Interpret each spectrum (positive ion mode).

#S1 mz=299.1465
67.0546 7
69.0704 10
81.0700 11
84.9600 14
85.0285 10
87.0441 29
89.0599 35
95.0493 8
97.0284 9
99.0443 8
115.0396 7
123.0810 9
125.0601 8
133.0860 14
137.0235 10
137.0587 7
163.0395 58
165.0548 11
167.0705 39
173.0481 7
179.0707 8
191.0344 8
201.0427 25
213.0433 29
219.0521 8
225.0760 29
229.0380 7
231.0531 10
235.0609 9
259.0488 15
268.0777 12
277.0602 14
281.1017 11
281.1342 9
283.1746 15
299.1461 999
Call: Best ion formula, uncertain: C13H24NaO6+. This scan alone may not settle the call. Eluted at 0.6 min.

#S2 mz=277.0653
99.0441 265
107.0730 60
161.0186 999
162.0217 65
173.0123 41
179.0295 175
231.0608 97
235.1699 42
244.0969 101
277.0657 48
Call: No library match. Tentative formulas, best first: C9H13N2O8+ (75% of fragment height). If right, neutral C9H12N2O8, [M+H]+. If C9H13N2O8+: fragment formulas: 231.0608 C8H11N2O6+, 179.0295 C4H7N2O6+, 161.0186 C4H5N2O5+, 99.0441 C5H7O2+. Eluted at 0.5 min.

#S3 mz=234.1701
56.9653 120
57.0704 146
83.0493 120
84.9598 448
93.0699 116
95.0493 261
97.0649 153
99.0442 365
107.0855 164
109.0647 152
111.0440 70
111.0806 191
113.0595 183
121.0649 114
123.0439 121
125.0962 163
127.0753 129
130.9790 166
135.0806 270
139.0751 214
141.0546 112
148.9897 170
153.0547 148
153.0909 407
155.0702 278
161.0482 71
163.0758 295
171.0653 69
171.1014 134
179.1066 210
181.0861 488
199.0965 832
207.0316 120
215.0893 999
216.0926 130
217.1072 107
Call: C11H24NO4+; most likely C11H20O4 as [M+NH4]+. No structure assigned. Eluted at 0.6 min.

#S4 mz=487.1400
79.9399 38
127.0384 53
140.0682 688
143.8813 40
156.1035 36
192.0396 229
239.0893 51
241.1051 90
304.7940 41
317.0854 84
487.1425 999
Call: Best ion formula, uncertain: C19H28NaO13+. Eluted at 0.6 min.

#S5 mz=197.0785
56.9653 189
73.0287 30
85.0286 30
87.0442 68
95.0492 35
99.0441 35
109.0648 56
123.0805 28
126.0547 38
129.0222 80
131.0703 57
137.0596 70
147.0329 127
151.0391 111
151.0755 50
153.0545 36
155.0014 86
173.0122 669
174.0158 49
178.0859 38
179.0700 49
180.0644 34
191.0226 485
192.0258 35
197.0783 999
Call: Best ion formula, uncertain: C8H14NaO4+. This scan alone may not settle the call. Some main peaks are unassigned, so the spectrum may be mixed. Eluted at 0.5 min.

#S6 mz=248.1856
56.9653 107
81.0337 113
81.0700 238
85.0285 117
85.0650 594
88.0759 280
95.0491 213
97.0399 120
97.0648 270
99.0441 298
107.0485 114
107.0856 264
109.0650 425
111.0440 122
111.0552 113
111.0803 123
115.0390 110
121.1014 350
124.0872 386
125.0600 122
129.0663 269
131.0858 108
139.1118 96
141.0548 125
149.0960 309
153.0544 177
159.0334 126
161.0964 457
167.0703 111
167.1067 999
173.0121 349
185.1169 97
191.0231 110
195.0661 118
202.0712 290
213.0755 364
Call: Best ion formula, uncertain: C12H26NO4+. Confidence 0.52. Eluted at 0.5 min.
Annotated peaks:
  185.1169 = C10H17O3+ (loss of C2H9NO)
  167.1067 = C10H15O2+ (loss of C2H11NO2)
  149.0960 = C10H13O+ (loss of C2H13NO3)
  139.1118 = C9H15O+ (loss of C3H11NO3)
  131.0858 = C10H11+ (loss of C2H15NO4)
  125.0600 = C7H9O2+ (loss of C5H17NO2)
  115.0390 = C5H7O3+ (loss of C7H19NO)
  111.0803 = C7H11O+ (loss of C5H15NO3)
  111.0440 = C6H7O2+ (loss of C6H19NO2)
  109.0650 = C7H9O+ (loss of C5H17NO3)
  107.0856 = C8H11+ (loss of C4H15NO4)
  107.0485 = C7H7O+ (loss of C5H19NO3)
  99.0441 = C5H7O2+ (loss of C7H19NO2)
  97.0648 = C6H9O+ (loss of C6H17NO3)
  95.0491 = C6H7O+ (loss of C6H19NO3)
  85.0650 = C5H9O+ (loss of C7H17NO3)
  85.0285 = C4H5O2+ (loss of C8H21NO2)
  81.0700 = C6H9+ (loss of C6H17NO4)
  81.0337 = C5H5O+ (loss of C7H21NO3)

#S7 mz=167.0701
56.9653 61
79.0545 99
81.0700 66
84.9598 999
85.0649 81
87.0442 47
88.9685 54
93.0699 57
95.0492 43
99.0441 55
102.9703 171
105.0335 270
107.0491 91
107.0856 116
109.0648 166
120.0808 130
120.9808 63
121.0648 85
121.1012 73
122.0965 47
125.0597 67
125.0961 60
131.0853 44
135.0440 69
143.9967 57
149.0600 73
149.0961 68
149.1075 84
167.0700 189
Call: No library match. No formula scored well. Small ions: 107.0856 C8H11+, 93.0699 C7H9+, 81.0700 C6H9+, 79.0545 C6H7+. Eluted at 0.5 min.

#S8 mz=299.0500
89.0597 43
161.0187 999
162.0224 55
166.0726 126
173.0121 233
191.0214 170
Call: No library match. Tentative formulas, best first: C11H11N2O8+ (77% of fragment height). Eluted at 0.5 min.

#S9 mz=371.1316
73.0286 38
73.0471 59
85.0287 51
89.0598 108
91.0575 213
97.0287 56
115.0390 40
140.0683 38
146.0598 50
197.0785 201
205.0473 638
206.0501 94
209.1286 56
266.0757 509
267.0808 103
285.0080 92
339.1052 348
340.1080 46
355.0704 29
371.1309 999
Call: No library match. No formula scored well. Mass differences fit CH4O to 339.1052. Small ions: 115.0390 C5H7O3+, 89.0598 C4H9O2+, 85.0287 C4H5O2+, 73.0286 C3H5O2+. Possible markers: 89.0598 (polyethylene glycol unit). Eluted at 0.6 min.

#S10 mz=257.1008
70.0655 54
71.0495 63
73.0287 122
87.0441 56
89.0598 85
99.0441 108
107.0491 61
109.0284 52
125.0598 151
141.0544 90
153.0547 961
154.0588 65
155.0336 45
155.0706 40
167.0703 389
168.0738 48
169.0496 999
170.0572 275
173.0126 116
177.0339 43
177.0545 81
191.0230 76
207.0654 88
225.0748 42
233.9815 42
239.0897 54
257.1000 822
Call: Best ion formula, uncertain: C12H17O6+. Confidence 0.56. Eluted at 0.5 min.
Annotated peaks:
  257.1000 = C12H17O6+ (precursor)
  239.0897 = C12H15O5+ (loss of H2O)
  225.0748 = C11H13O5+ (loss of CH4O)
  207.0654 = C11H11O4+ (loss of CH6O2)
  177.0545 = C10H9O3+ (loss of C2H8O3)
  170.0572 = C8H10O4+•
  169.0496 = C8H9O4+ (loss of C4H8O2)
  167.0703 = C9H11O3+ (loss of C3H6O3)
  155.0706 = C8H11O3+ (loss of C4H6O3)
  155.0336 = C7H7O4+ (loss of C5H10O2)
  153.0547 = C8H9O3+ (loss of C4H8O3)
  141.0544 = C7H9O3+ (loss of C5H8O3)
  125.0598 = C7H9O2+ (loss of C5H8O4)
  109.0284 = C6H5O2+ (loss of C6H12O4)
  107.0491 = C7H7O+ (loss of C5H10O5)
  99.0441 = C5H7O2+ (loss of C7H10O4)
  89.0598 = C4H9O2+ (loss of C8H8O4)
  87.0441 = C4H7O2+ (loss of C8H10O4)
  73.0287 = C3H5O2+ (loss of C9H12O4)
  71.0495 = C4H7O+ (loss of C8H10O5)

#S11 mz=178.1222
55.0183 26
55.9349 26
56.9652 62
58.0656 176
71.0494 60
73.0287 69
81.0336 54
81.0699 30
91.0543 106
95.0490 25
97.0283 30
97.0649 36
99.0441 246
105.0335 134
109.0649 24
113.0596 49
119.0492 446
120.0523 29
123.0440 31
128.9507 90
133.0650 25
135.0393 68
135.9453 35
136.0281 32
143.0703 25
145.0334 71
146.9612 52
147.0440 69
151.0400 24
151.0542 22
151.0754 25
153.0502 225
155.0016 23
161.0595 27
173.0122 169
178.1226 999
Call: [M]+ of C11H16NO, probably trimethyl(phenacyl)azanium, C[N+](C)(C)CC(=O)c1ccccc1. Eluted at 0.5 min.

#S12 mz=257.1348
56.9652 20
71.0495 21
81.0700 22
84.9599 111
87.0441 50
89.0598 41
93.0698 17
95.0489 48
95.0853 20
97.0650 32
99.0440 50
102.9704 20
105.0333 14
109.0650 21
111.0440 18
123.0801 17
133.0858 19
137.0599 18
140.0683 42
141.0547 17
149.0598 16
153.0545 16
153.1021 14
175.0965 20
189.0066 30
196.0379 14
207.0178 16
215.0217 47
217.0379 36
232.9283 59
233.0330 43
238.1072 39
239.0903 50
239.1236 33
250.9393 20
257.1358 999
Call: Best ion formula, uncertain: C11H22NaO5+. Another ion of the same compound would help confirm this. Eluted at 0.6 min.

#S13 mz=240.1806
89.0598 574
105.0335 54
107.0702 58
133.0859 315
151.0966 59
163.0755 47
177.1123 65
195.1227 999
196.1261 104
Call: [M+NH4]+ of C10H22O5, probably 3,6,9,12-Tetraoxatetradecan-1-ol, CCOCCOCCOCCOCCO. Likely class: Organooxygen compounds. Confidence 0.73. Eluted at 0.6 min.
Annotated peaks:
  195.1227 = C8H19O5+ (loss of C2H7N)
  177.1123 = C8H17O4+ (loss of C2H9NO)
  151.0966 = C6H15O4+ (piece *OCCOCCOCCO)
  107.0702 = C4H11O3+ (piece *OCCOCCO)
  89.0598 = C4H9O2+ (loss of C6H17NO3)
Possible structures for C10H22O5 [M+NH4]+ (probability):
  3,6,9,12-Tetraoxatetradecan-1-ol, CCOCCOCCOCCOCCO, p=73%
  other, p=27%

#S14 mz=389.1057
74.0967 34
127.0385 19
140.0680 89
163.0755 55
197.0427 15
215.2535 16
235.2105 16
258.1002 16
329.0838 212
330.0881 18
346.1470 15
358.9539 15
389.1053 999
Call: C14H22NaO11+; most likely C14H22O11 as [M+Na]+. No structure assigned. Another ion of the same compound would help confirm this. Confidence 0.89. Eluted at 0.5 min.
Annotated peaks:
  389.1053 = C14H22NaO11+ (precursor)
  329.0838 = C12H18NaO9+ (loss of C2H4O2)
  197.0427 = C7H10NaO5+ (loss of C7H12O6)
  163.0755 = C10H11O2+
  127.0385 = C6H7O3+

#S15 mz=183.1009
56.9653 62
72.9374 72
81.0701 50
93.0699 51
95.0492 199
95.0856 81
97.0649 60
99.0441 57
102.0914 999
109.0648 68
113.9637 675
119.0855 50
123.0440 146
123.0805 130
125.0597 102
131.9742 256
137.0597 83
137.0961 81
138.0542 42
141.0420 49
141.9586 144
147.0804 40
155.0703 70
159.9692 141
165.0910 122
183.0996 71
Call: C10H15O3+; most likely C10H14O3 as [M+H]+. No structure assigned. Some main peaks are unassigned, so the spectrum may be mixed. Eluted at 0.6 min.

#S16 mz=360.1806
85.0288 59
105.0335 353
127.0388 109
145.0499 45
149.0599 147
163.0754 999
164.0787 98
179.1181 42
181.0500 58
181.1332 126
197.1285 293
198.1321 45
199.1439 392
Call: Tentatively Di(propylene glycol) dibenzoate, CC(COCC(C)OC(=O)c1ccccc1)OC(=O)c1ccccc1 or a related isomer (C20H22O5, [M+NH4]+). Confidence 0.61. Eluted at 0.6 min.
Annotated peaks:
  181.0500 = C9H9O4+ (loss of C11H17NO)
  163.0754 = C10H11O2+ (loss of C10H15NO3)
  149.0599 = C9H9O2+
  145.0499 = C6H9O4+
  127.0388 = C6H7O3+
  105.0335 = C7H5O+
  85.0288 = C4H5O2+
Possible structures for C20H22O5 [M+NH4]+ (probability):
  Di(propylene glycol) dibenzoate, CC(COCC(C)OC(=O)c1ccccc1)OC(=O)c1ccccc1, p=34%
  2-(2-benzoyloxypropoxy)propyl benzoate, CC(COC(=O)c1ccccc1)OCC(C)OC(=O)c1ccccc1, p=11%
  3-(3-benzoyloxypropoxy)propyl benzoate, O=C(OCCCOCCCOC(=O)c1ccccc1)c1ccccc1, p=8%
  2-(1-benzoyloxypropan-2-yloxy)propyl benzoate, CC(COC(=O)c1ccccc1)OC(C)COC(=O)c1ccccc1, p=6%
  other, p=41%

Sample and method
Organism or sample type: Homo sapiens
Acquired on: Q Exactive
Run details: extract: ethanol-water (9:1); material: arm skin swab; time: day 7; method: C18 reverse phase, positive ESI, Q Exactive
Keywords: SEED, untargeted metabolomics, fecal
MassIVE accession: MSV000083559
